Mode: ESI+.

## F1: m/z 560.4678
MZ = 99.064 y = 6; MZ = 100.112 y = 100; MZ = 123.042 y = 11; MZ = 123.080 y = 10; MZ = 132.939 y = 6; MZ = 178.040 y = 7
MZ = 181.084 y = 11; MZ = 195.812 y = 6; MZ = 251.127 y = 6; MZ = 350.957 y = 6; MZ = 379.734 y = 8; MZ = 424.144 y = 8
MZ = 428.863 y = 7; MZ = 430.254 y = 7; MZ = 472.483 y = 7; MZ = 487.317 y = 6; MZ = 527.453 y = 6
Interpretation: Best ion formula, uncertain: C35H62NO4+. This scan alone may not settle the call. Retention time: 5389 s.
Annotated peaks: m/z 100.112 C6H14N+ | m/z 123.080 C8H11O+ | m/z 251.127 C14H19O4+

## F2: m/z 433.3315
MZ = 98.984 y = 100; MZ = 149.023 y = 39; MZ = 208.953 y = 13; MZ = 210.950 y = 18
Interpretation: Best ion formula, uncertain: C27H45O4+. This scan alone may not settle the call. Some main peaks are unassigned, so the spectrum may be mixed. Retention time: 5387 s.

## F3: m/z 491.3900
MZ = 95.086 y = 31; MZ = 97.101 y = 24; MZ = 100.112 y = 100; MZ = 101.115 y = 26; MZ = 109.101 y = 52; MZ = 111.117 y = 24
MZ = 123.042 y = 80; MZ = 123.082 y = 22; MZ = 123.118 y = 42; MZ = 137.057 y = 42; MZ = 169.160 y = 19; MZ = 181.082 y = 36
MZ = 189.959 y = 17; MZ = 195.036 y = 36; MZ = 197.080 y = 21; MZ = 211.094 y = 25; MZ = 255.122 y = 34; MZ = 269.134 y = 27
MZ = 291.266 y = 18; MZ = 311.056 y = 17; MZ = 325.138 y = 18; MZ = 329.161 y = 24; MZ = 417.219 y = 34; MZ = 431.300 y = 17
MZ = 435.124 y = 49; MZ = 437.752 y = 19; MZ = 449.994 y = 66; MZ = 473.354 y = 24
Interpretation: By mass alone: 123.118 C9H15+, 111.117 C8H15+, 109.101 C8H13+, 100.112 C6H14N+, 97.101 C7H13+, 95.086 C7H11+. Retention time: 5395 s.

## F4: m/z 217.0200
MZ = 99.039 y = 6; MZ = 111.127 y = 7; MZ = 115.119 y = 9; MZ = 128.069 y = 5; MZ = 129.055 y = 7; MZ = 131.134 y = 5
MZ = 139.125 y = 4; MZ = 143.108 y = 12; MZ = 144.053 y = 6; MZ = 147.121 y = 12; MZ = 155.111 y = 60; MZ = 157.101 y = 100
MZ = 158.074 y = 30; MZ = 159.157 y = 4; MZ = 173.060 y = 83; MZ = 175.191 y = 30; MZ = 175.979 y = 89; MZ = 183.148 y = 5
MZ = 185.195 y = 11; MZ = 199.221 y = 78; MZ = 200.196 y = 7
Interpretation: Unassigned. Retention time: 5375 s.

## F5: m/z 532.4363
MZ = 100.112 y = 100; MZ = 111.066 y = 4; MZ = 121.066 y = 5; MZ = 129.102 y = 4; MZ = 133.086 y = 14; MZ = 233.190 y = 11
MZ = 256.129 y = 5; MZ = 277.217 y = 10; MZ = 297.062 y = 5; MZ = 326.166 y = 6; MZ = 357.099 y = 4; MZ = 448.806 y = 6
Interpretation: Candidate ion formulas, none certain: C33H58NO4+, score 0.75. Under C33H58NO4+: fragment formulas: 277.217 C18H29O2+, 233.190 C16H25O+, 121.066 C8H9O+, 100.112 C6H14N+. Retention time: 5384 s.

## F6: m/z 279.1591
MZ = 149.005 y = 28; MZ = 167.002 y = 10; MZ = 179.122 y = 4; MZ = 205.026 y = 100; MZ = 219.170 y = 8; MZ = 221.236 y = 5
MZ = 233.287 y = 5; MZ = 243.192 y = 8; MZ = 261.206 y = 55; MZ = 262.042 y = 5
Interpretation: Composition C16H23O4+; not identified further. This scan alone may not settle the call. Some main peaks are unassigned, so the spectrum may be mixed. Retention time: 5391 s.

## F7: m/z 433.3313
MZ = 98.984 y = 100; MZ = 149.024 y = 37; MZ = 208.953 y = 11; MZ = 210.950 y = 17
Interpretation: Best ion formula, uncertain: C27H45O4+. This scan alone may not settle the call. Some main peaks are unassigned, so the spectrum may be mixed. Retention time: 5324 s.

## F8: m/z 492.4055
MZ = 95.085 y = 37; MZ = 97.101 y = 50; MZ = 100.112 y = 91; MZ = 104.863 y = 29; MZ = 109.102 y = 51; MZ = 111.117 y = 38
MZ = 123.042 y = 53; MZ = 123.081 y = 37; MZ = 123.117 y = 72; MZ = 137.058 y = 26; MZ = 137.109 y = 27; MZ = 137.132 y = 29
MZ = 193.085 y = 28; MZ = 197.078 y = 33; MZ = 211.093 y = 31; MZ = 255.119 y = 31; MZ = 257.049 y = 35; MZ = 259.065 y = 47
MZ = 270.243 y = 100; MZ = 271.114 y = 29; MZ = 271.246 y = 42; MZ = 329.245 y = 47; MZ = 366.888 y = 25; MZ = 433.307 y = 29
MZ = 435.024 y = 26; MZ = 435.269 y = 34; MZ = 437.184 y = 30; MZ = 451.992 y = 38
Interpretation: Best ion formula, uncertain: C30H54NO4+. Retention time: 5343 s.

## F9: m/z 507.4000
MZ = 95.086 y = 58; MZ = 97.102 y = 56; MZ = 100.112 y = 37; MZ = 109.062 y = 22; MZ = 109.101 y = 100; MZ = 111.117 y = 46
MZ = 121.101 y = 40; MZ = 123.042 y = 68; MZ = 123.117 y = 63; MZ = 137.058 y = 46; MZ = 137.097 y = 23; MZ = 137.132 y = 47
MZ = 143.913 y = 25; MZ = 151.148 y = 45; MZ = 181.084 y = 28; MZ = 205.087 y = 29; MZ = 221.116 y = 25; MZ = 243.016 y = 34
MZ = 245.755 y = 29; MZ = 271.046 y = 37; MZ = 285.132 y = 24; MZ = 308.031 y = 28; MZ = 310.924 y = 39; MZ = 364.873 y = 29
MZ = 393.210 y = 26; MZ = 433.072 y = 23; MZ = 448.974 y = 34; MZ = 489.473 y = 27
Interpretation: By mass alone: 151.148 C11H19+, 137.132 C10H17+, 123.117 C9H15+, 121.101 C9H13+, 111.117 C8H15+, 109.101 C8H13+, 100.112 C6H14N+, 97.102 C7H13+, 95.086 C7H11+. Retention time: 5366 s.

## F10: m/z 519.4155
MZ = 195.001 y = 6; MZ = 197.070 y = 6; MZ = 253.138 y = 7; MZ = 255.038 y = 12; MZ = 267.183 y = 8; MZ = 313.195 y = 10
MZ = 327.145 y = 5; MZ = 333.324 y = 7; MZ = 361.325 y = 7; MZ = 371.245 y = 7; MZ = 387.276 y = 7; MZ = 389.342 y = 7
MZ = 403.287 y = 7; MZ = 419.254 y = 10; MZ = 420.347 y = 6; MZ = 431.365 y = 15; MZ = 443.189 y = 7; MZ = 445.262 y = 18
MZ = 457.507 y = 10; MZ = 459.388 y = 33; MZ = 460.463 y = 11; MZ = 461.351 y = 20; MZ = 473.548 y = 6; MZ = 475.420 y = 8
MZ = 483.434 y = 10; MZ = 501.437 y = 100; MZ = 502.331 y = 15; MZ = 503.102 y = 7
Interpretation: Best ion formula, uncertain: C31H55N2O4+. This scan alone may not settle the call. Some main peaks are unassigned, so the spectrum may be mixed. Retention time: 5362 s.

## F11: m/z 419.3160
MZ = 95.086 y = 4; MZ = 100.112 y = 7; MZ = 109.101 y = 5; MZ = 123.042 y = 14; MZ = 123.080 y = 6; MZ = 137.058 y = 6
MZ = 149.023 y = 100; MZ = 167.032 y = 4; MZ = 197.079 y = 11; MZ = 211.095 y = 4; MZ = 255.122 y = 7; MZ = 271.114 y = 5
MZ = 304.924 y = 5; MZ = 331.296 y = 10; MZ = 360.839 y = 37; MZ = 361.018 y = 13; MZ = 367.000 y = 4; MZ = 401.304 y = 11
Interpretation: [M+H]+ of C26H42O4; a weak lead is Diisononyl phthalate, CC(C)CCCCCCOC(=O)c1ccccc1C(=O)OCCCCCCC(C)C or something close to it. Retention time: 5372 s.
Candidates for C26H42O4 [M+H]+, with the chance of each: 0.50 Diisononyl phthalate, CC(C)CCCCCCOC(=O)c1ccccc1C(=O)OCCCCCCC(C)C | 0.50 other
Annotated peaks: m/z 95.086 C7H11+ | m/z 109.101 C8H13+ | m/z 123.080 C8H11O+ | m/z 149.023 C8H5O3+ | m/z 401.304 C26H41O3+ loss of H2O

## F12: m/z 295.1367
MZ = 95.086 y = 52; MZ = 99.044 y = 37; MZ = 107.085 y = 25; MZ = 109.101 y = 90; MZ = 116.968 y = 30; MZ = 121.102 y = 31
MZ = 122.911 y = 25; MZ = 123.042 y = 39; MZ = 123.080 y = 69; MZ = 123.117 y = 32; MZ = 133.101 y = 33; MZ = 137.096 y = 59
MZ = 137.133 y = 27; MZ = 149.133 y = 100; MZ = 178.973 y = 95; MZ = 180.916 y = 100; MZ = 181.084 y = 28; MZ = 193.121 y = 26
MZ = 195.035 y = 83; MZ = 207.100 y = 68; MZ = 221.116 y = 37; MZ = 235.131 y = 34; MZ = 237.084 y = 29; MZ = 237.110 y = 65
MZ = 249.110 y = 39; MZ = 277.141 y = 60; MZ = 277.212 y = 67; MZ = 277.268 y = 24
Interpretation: By mass alone: 149.133 C11H17+, 137.133 C10H17+, 137.096 C9H13O+, 133.101 C10H13+, 123.117 C9H15+, 121.102 C9H13+, 109.101 C8H13+, 99.044 C5H7O2+, 95.086 C7H11+. Retention time: 5350 s.

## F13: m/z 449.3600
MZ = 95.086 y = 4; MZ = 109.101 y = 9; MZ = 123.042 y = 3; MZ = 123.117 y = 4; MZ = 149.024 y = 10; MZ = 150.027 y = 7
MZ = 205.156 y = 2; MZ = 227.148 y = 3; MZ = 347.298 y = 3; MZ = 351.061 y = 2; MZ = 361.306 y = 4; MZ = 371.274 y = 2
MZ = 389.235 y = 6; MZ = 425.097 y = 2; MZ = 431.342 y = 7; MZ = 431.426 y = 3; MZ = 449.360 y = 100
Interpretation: By mass alone: 123.117 C9H15+, 109.101 C8H13+, 95.086 C7H11+. Retention time: 5373 s.

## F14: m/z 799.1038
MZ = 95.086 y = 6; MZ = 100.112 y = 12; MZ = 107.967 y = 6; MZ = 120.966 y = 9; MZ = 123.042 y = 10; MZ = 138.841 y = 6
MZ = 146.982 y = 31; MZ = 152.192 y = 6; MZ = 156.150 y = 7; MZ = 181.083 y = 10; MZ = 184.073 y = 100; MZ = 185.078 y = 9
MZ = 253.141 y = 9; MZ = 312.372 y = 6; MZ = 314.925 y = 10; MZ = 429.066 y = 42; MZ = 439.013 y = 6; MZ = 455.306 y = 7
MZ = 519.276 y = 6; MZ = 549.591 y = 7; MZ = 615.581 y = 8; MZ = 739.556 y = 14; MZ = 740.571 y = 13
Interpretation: By mass alone: 100.112 C6H14N+, 95.086 C7H11+. Retention time: 5341 s.

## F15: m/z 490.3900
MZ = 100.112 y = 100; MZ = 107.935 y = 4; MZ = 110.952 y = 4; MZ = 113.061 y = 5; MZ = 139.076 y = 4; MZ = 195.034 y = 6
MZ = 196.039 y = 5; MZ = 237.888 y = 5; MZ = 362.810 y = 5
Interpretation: Best ion formula, uncertain: C30H52NO4+. This scan alone may not settle the call. Retention time: 5332 s.
Annotated peaks: m/z 100.112 C6H14N+ | m/z 139.076 C8H11O2+

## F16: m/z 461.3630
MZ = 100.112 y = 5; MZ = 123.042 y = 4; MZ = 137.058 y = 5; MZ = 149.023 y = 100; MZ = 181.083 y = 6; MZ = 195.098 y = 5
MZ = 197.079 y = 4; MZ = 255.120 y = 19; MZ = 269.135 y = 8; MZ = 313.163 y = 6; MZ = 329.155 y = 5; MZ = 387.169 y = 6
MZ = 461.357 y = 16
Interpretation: Ion C29H49O4+, likely [M+H]+ of C29H48O4; structure open. Likely class: Benzene and substituted derivatives. This scan alone may not settle the call. Retention time: 5386 s.
Candidates for C29H48O4 [M+H]+, with the chance of each: 0.13 1-O-decyl 2-O-undecyl benzene-1,2-dicarboxylate, CCCCCCCCCCCOC(=O)c1ccccc1C(=O)OCCCCCCCCCC | 0.08 2-henicosoxycarbonylbenzoic acid, CCCCCCCCCCCCCCCCCCCCCOC(=O)c1ccccc1C(=O)O | 0.79 other
Annotated peaks: m/z 149.023 C8H5O3+

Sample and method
Sample origin: Mus musculus
Mass spectrometer: LTQ Orbitrap Velos
Preparation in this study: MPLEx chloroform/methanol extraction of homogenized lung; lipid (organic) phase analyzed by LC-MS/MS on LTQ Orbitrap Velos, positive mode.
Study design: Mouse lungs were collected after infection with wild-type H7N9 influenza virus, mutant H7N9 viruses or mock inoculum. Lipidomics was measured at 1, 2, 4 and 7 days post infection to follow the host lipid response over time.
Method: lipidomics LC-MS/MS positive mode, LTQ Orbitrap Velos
Material: lung
Time: 4 days
Data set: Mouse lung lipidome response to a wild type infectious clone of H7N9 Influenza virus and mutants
